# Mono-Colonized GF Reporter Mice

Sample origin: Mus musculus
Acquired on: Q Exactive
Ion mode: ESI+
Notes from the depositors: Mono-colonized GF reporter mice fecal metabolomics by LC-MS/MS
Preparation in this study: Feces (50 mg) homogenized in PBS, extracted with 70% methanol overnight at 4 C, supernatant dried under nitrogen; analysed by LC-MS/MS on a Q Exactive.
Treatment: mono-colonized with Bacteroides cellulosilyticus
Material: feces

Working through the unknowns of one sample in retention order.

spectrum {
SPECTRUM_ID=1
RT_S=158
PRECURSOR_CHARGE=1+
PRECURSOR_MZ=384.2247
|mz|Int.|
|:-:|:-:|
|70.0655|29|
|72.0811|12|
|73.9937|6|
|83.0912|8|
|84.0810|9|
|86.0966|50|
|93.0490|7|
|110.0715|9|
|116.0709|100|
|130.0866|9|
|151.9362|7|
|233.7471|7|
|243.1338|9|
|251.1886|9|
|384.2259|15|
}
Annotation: Low-mass fragments fit 130.0866 C6H12NO2+, 116.0709 C5H10NO2+, 110.0715 C5H8N3+, 86.0966 C5H12N+, 84.0810 C5H10N+, 72.0811 C4H10N+, 70.0655 C4H8N+. Tentative formulas, best first: C17H30N5O5+ (score 0.23, explains 75%).

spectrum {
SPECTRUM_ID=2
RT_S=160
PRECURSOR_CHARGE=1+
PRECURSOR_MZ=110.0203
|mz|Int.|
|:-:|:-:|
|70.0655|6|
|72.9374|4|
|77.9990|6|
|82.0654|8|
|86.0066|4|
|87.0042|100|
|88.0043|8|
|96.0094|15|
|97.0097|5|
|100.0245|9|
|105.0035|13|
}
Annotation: Likely magnesium adduct ion: MgC2H4N3O+. Estimated probability 0.91.

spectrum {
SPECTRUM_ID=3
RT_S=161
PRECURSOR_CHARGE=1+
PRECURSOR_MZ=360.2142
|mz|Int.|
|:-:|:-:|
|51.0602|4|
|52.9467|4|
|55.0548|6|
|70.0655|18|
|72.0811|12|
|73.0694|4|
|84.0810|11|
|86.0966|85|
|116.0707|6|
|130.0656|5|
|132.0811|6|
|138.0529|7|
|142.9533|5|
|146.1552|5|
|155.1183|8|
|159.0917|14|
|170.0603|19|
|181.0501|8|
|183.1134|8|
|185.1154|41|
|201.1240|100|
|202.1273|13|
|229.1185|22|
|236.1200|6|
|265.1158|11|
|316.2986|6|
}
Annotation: [M+H]+ of C16H29N3O6; a weak lead is Leu-Asp-Ile, CCC(C)C(NC(=O)C(CC(=O)O)NC(=O)C(N)CC(C)C)C(=O)O or something close to it. Estimated probability 0.51.
Peak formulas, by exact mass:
  229.1185 C10H17N2O4+ loss of C6H13NO2
  201.1240 C9H17N2O3+ loss of C7H13NO3
  183.1134 C9H15N2O2+ loss of C7H15NO4
  181.0501 C9H9O4+ loss of C7H21N3O2
  170.0603 C11H8NO+ loss of C5H22N2O5
  159.0917 C10H11N2+
  155.1183 C8H15N2O+
  146.1552 C8H20NO+
  132.0811 C9H10N+
  130.0656 C9H8N+
  116.0707 C5H10NO2+
  86.0966 C5H12N+
  84.0810 C5H10N+
  72.0811 C4H10N+
  70.0655 C4H8N+
  55.0548 C4H7+
